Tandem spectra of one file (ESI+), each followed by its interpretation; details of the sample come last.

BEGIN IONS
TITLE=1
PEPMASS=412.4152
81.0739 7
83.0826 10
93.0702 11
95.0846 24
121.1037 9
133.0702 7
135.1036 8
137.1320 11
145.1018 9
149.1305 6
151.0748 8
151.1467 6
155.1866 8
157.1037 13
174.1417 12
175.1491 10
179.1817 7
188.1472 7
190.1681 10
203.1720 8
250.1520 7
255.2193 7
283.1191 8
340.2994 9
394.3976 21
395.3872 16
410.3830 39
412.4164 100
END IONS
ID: Mass differences fit NH3 to 395.3872. Small ions: 137.1320 C10H17+, 95.0846 C7H11+, 93.0702 C7H9+. tR 502 s.

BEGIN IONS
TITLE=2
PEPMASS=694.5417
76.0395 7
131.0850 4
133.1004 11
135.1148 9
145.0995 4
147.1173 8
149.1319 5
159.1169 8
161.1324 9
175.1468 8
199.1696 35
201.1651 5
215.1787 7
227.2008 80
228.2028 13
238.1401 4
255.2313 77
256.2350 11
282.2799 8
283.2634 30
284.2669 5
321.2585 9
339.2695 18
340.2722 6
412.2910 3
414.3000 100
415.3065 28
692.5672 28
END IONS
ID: Small ions: 161.1324 C12H17+, 159.1169 C12H15+, 149.1319 C11H17+, 133.1004 C10H13+, 76.0395 C2H6NO2+. tR 496 s.

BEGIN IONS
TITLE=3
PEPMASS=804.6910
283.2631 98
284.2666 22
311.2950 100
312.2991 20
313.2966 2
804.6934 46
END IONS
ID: Tentatively CCCCCCCCCCCCCCCCCC(=O)OCCOCCOCCOCCOCCOCCOC(=O)CCCCCCCCCCCCCCC or a related isomer (C46H90O9, [M+NH4]+). Confidence 0.52. tR 518 s.
Peak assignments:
m/z 283.2631 C18H35O2+
m/z 311.2950 C20H39O2+
m/z 804.6934 C46H94NO9+ precursor
Chance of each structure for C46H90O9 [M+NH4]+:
CCCCCCCCCCCCCCCCCC(=O)OCCOCCOCCOCCOCCOCCOC(=O)CCCCCCCCCCCCCCC, p=0.43
something else, p=0.57

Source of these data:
Organism: Homo sapiens
Acquired on: maXis
Method: maXis QTOF LC-MS
Treatment: diet with more than 30 types of plants
Project: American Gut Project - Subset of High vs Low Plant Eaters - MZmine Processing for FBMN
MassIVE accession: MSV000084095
